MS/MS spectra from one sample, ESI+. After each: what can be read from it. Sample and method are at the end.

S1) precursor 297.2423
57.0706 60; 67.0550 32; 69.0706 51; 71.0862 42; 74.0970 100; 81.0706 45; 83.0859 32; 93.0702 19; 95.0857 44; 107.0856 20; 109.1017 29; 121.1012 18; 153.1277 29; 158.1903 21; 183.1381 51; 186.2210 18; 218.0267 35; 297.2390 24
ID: Ion formula C18H33O3+; adduct and structure open. A better scan would help confirm this. Elutes at 9.6 min.
Peak assignments: 183.1381 = C11H19O2+; 153.1277 = C10H17O+; 121.1012 = C9H13+; 109.1017 = C8H13+; 107.0856 = C8H11+; 95.0857 = C7H11+; 93.0702 = C7H9+; 83.0859 = C6H11+; 81.0706 = C6H9+; 71.0862 = C5H11+; 69.0706 = C5H9+; 67.0550 = C5H7+; 57.0706 = C4H9+

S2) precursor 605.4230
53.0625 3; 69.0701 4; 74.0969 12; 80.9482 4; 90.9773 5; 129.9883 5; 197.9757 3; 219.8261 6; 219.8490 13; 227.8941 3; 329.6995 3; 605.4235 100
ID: Ion formula C30H62NaO10+; adduct and structure open. Another ion of the same compound would help confirm this. Elutes at 9.6 min.

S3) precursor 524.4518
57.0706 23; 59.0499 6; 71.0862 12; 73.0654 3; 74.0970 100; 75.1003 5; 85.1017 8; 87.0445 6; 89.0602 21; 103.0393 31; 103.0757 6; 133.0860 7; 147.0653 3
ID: Ion formula C28H62NO7+; adduct and structure open. Class: Organooxygen compounds. A better scan would help confirm this. Elutes at 9.6 min.
Peak assignments: 103.0757 = C5H11O2+; 103.0393 = C4H7O3+; 87.0445 = C4H7O2+; 85.1017 = C6H13+; 71.0862 = C5H11+; 59.0499 = C3H7O+; 57.0706 = C4H9+

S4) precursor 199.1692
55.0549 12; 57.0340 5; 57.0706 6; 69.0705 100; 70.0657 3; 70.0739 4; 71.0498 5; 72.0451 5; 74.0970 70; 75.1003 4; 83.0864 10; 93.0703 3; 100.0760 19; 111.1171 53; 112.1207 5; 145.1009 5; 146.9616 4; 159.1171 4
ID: C12H23O2+; most likely C12H22O2 as [M+H]+. No structure assigned. Elutes at 9.8 min.
Peak assignments: 111.1171 = C8H15+ loss of C4H8O2; 83.0864 = C6H11+; 71.0498 = C4H7O+; 69.0705 = C5H9+; 57.0706 = C4H9+; 57.0340 = C3H5O+; 55.0549 = C4H7+

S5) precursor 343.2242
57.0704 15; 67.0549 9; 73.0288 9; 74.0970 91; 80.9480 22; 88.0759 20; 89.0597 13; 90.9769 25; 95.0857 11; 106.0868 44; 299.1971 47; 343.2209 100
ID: Ion formula C20H32NaO3+; adduct and structure open. Another ion of the same compound would help confirm this. Elutes at 9.7 min.

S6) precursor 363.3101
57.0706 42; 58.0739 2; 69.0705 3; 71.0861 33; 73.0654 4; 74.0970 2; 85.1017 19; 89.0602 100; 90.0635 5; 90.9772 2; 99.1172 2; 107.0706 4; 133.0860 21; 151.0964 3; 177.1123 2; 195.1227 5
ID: [M+H]+ of C20H42O5; a weak lead is 3,6,9,12-Tetraoxatetracosan-1-ol, CCCCCCCCCCCCOCCOCCOCCOCCO or something close to it. Elutes at 9.7 min.
Structure candidates for C20H42O5 [M+H]+, most likely first: 3,6,9,12-Tetraoxatetracosan-1-ol, CCCCCCCCCCCCOCCOCCOCCOCCO: 0.61; 2-[2-[2-[2-(3-methylundecoxy)ethoxy]ethoxy]ethoxy]ethanol, CCCCCCCCC(C)CCOCCOCCOCCOCCO: 0.07; 2-[2-[2-[2-(5-methylundecoxy)ethoxy]ethoxy]ethoxy]ethanol, CCCCCCC(C)CCCCOCCOCCOCCOCCO: 0.06; 2-[2-[2-[2-(4-methylundecoxy)ethoxy]ethoxy]ethoxy]ethanol, CCCCCCCC(C)CCCOCCOCCOCCOCCO: 0.03; not listed: 0.23
Peak assignments: 195.1227 = C8H19O5+; 85.1017 = C6H13+; 71.0861 = C5H11+; 57.0706 = C4H9+

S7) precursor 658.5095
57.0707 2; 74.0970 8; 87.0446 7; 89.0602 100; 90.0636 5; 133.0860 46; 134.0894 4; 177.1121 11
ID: C33H72NO11+; most likely C33H68O11 as [M+NH4]+. No structure assigned. Elutes at 9.7 min.
Structure candidates for C33H68O11 [M+NH4]+, most likely first: C13-Alcohol-10-ethoxylate, CCCCCCCCCCCCCOCCOCCOCCOCCOCCOCCOCCOCCOCCOCCO: 0.23; CCCCCCCCCCCC(C)OCCOCCOCCOCCOCCOCCOCCOCCOCCOCCO: 0.20; CC(C)CCCCCCCCCCOCCOCCOCCOCCOCCOCCOCCOCCOCCOCCO: 0.05; not listed: 0.52
Peak assignments: 177.1121 = C8H17O4+; 133.0860 = C6H13O3+; 89.0602 = C4H9O2+; 87.0446 = C4H7O2+

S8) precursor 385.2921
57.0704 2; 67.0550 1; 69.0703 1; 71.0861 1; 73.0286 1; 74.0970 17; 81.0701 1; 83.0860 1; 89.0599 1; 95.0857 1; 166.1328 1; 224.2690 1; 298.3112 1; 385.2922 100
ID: Ion formula probably C20H42NaO5+. Another ion of the same compound would help confirm this. Elutes at 9.6 min.

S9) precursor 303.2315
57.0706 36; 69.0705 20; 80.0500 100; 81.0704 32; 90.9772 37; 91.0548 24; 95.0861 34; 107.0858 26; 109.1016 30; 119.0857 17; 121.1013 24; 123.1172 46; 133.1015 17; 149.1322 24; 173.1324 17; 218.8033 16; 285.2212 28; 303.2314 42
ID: Ion formula C20H31O2+; adduct and structure open. Elutes at 9.6 min.
Peak assignments: 303.2314 = precursor; 285.2212 = C20H29O+ loss of H2O; 173.1324 = C13H17+; 149.1322 = C11H17+; 133.1015 = C10H13+; 123.1172 = C9H15+; 121.1013 = C9H13+; 119.0857 = C9H11+; 109.1016 = C8H13+; 107.0858 = C8H11+; 95.0861 = C7H11+; 91.0548 = C7H7+; 81.0704 = C6H9+; 69.0705 = C5H9+; 57.0706 = C4H9+

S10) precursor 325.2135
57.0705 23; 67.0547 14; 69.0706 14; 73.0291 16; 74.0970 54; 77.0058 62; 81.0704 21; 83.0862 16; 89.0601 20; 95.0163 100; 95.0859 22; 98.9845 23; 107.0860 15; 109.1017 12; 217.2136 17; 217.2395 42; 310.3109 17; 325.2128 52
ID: Ion formula C20H30NaO2+; adduct and structure open. Another ion of the same compound would help confirm this. Some main peaks are unassigned, so the spectrum may be mixed. Elutes at 9.7 min.

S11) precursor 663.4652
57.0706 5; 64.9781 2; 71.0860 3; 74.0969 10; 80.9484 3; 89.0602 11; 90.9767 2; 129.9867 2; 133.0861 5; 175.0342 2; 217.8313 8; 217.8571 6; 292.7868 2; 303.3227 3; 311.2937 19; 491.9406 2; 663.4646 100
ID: Ion formula probably C33H68NaO11+. Another ion of the same compound would help confirm this. Elutes at 9.8 min.

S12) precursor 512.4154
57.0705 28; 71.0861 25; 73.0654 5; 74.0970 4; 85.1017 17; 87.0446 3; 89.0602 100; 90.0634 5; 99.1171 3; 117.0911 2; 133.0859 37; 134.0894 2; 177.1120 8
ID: [M+NH4]+ of C26H54O8; a weak lead is Dodecylheptaglycol, CCCCCCCCCCCCOCCOCCOCCOCCOCCOCCOCCO or something close to it. Elutes at 9.6 min.
Structure candidates for C26H54O8 [M+NH4]+, most likely first: Dodecylheptaglycol, CCCCCCCCCCCCOCCOCCOCCOCCOCCOCCOCCO: 0.54; not listed: 0.46
Peak assignments: 177.1120 = C8H17O4+; 133.0859 = C6H13O3+; 89.0602 = C4H9O2+; 85.1017 = C6H13+; 73.0654 = C4H9O+; 71.0861 = C5H11+; 57.0705 = C4H9+

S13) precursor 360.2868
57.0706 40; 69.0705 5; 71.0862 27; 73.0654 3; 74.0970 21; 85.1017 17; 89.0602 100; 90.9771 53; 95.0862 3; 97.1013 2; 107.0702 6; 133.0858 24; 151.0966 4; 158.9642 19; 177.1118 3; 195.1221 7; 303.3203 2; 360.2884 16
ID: Small ions: 133.0858 C6H13O3+, 107.0702 C4H11O3+, 89.0602 C4H9O2+, 85.1017 C6H13+, 74.0970 C4H12N+, 71.0862 C5H11+. Possible markers: 133.0858 (polyethylene glycol unit), 89.0602 (polyethylene glycol unit). No confident formula. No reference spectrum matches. Elutes at 9.7 min.

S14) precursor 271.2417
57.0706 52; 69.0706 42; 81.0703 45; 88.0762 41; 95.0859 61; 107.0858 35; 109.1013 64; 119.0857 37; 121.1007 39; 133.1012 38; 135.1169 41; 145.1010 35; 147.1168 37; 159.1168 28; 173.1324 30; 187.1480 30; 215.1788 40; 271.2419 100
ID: Neutral losses: C4H8 to 215.1788. Small ions: 159.1168 C12H15+, 147.1168 C11H15+, 135.1169 C10H15+, 133.1012 C10H13+, 119.0857 C9H11+, 109.1013 C8H13+, 107.0858 C8H11+, 95.0859 C7H11+, 81.0703 C6H9+. No confident formula. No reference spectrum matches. Elutes at 9.6 min.

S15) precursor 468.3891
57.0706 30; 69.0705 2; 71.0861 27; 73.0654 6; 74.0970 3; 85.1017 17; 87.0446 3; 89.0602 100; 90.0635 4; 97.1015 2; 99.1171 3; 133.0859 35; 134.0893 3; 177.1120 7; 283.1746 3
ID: [M+NH4]+ of C24H50O7; a weak lead is Hexaethylene glycol monododecyl ether, CCCCCCCCCCCCOCCOCCOCCOCCOCCOCCO or something close to it. Elutes at 9.6 min.
Structure candidates for C24H50O7 [M+NH4]+, most likely first: Hexaethylene glycol monododecyl ether, CCCCCCCCCCCCOCCOCCOCCOCCOCCOCCO: 0.57; not listed: 0.43
Peak assignments: 85.1017 = C6H13+; 73.0654 = C4H9O+; 71.0861 = C5H11+; 57.0706 = C4H9+

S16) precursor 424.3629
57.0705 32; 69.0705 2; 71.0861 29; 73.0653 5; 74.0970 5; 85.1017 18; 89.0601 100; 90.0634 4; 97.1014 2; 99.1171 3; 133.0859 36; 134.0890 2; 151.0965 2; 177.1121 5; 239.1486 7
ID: [M+NH4]+ of C22H46O6; a weak lead is Laureth-5, CCCCCCCCCCCCOCCOCCOCCOCCOCCO or something close to it. Class: Organooxygen compounds. Elutes at 9.7 min.
Structure candidates for C22H46O6 [M+NH4]+, most likely first: Laureth-5, CCCCCCCCCCCCOCCOCCOCCOCCOCCO: 0.69; CCCCCC(C)CCCCCOCCOCCOCCOCCOCCO: 0.07; CCCCCCCCC(C)CCOCCOCCOCCOCCOCCO: 0.06; CCCCCCC(C)CCCCOCCOCCOCCOCCOCCO: 0.03; not listed: 0.15
Peak assignments: 239.1486 = C10H23O6+; 85.1017 = C6H13+; 73.0653 = C4H9O+; 71.0861 = C5H11+; 57.0705 = C4H9+

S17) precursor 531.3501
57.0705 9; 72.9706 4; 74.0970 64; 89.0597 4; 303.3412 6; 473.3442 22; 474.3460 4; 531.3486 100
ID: Ion formula C26H52NaO9+; adduct and structure open. Another ion of the same compound would help confirm this. Elutes at 9.7 min.

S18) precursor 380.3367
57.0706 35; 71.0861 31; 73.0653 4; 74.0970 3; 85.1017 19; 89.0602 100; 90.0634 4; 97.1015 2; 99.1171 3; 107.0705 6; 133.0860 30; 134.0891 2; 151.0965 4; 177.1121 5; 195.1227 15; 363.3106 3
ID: [M+NH4]+ of C20H42O5; probably 3,6,9,12-Tetraoxatetracosan-1-ol, CCCCCCCCCCCCOCCOCCOCCOCCO or a near isomer. Elutes at 9.7 min.
Structure candidates for C20H42O5 [M+NH4]+, most likely first: 3,6,9,12-Tetraoxatetracosan-1-ol, CCCCCCCCCCCCOCCOCCOCCOCCO: 0.81; 2-[2-[2-[2-(5-methylundecoxy)ethoxy]ethoxy]ethoxy]ethanol, CCCCCCC(C)CCCCOCCOCCOCCOCCO: 0.05; not listed: 0.14
Peak assignments: 195.1227 = C8H19O5+; 151.0965 = C6H15O4+; 107.0705 = C4H11O3+; 85.1017 = C6H13+; 73.0653 = C4H9O+; 71.0861 = C5H11+; 57.0706 = C4H9+

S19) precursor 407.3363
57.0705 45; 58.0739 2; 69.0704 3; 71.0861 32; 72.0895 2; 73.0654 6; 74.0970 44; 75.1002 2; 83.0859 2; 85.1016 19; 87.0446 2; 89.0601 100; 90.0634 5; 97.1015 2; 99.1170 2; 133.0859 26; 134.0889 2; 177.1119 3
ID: [M+H]+ of C22H46O6; probably Laureth-5, CCCCCCCCCCCCOCCOCCOCCOCCOCCO or a near isomer. Class: Organooxygen compounds. Elutes at 9.7 min.
Structure candidates for C22H46O6 [M+H]+, most likely first: Laureth-5, CCCCCCCCCCCCOCCOCCOCCOCCOCCO: 0.79; not listed: 0.21
Peak assignments: 85.1016 = C6H13+; 73.0654 = C4H9O+; 71.0861 = C5H11+; 57.0705 = C4H9+

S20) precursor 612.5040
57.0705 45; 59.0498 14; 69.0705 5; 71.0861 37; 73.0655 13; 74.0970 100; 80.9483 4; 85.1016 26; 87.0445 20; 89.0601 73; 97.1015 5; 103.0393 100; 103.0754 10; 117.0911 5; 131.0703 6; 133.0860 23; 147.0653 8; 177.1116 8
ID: Ion formula probably C32H70NO9+. Elutes at 9.6 min.
Peak assignments: 147.0653 = C6H11O4+; 131.0703 = C6H11O3+; 117.0911 = C6H13O2+; 103.0754 = C5H11O2+; 103.0393 = C4H7O3+; 97.1015 = C7H13+; 87.0445 = C4H7O2+; 85.1016 = C6H13+; 73.0655 = C4H9O+; 71.0861 = C5H11+; 69.0705 = C5H9+; 59.0498 = C3H7O+; 57.0705 = C4H9+

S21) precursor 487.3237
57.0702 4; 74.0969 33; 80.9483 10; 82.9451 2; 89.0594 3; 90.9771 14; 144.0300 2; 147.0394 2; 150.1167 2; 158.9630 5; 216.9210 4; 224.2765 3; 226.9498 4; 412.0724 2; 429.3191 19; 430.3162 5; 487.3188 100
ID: Small ions: 144.0300 C5H6NO4+, 74.0969 C4H12N+, 57.0702 C4H9+. No confident formula. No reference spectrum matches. Elutes at 9.7 min.

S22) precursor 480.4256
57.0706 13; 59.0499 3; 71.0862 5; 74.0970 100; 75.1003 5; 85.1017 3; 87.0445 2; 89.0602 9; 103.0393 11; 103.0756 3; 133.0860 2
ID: Ion formula probably C26H58NO6+. Elutes at 9.7 min.
Peak assignments: 103.0393 = C4H7O3+; 71.0862 = C5H11+; 57.0706 = C4H9+

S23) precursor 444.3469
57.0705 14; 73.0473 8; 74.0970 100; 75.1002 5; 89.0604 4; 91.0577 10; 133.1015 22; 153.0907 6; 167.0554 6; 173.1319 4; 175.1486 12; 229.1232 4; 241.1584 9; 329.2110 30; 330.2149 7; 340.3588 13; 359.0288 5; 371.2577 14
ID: C28H46NO3+; most likely C28H45NO3 as [M+H]+. No structure assigned. Elutes at 9.8 min.
Structure candidates for C28H45NO3 [M+H]+, most likely first: CC(C)CNC(=O)CCC(C)C1CCC2C3C(=O)CC4CC(=O)CCC4(C)C3CCC12C (in silico): 0.15; CC1CC2NC(=O)C=CC2(C)C2CCC3(C)C(C(C)CCC(=O)OC(C)(C)C)CCC3C12: 0.03; not listed: 0.82
Peak assignments: 241.1584 = C17H21O+; 229.1232 = C15H17O2+; 175.1486 = C13H19+; 153.0907 = C9H13O2+; 133.1015 = C10H13+; 74.0970 = C4H12N+; 57.0705 = C4H9+

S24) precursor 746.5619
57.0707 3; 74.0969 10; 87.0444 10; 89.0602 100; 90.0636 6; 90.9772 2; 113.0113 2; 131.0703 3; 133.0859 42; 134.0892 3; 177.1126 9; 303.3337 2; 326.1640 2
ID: C37H80NO13+; most likely C37H76O13 as [M+NH4]+. No structure assigned. Elutes at 9.7 min.
Structure candidates for C37H76O13 [M+NH4]+, most likely first: CCCCCCCCCCCCCOCCOCCOCCOCCOCCOCCOCCOCCOCCOCCOCCOCCO: 0.46; CC(C)CCCCCCCCCCOCCOCCOCCOCCOCCOCCOCCOCCOCCOCCOCCOCCO: 0.04; not listed: 0.50
Peak assignments: 177.1126 = C8H17O4+; 133.0859 = C6H13O3+; 89.0602 = C4H9O2+; 87.0444 = C4H7O2+

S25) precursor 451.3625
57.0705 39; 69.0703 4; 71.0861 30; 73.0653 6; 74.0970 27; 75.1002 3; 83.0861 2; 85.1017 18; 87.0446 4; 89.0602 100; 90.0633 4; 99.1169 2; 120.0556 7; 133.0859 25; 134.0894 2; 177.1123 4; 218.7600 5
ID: [M+H]+ of C24H50O7; a weak lead is Hexaethylene glycol monododecyl ether, CCCCCCCCCCCCOCCOCCOCCOCCOCCOCCO or something close to it. Elutes at 9.7 min.
Structure candidates for C24H50O7 [M+H]+, most likely first: Hexaethylene glycol monododecyl ether, CCCCCCCCCCCCOCCOCCOCCOCCOCCOCCO: 0.55; not listed: 0.45
Peak assignments: 87.0446 = C4H7O2+; 85.1017 = C6H13+; 73.0653 = C4H9O+; 71.0861 = C5H11+; 57.0705 = C4H9+

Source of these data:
Source given for the study: environmental samples
Acquired on: Q Exactive HF
Preparation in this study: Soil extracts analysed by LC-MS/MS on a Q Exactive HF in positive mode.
Material: forest soil
Method: positive mode LC-MS/MS, Q Exactive HF
Setting: forest
Title: Tuebingen Forest Soil Meta-Metabolome
MassIVE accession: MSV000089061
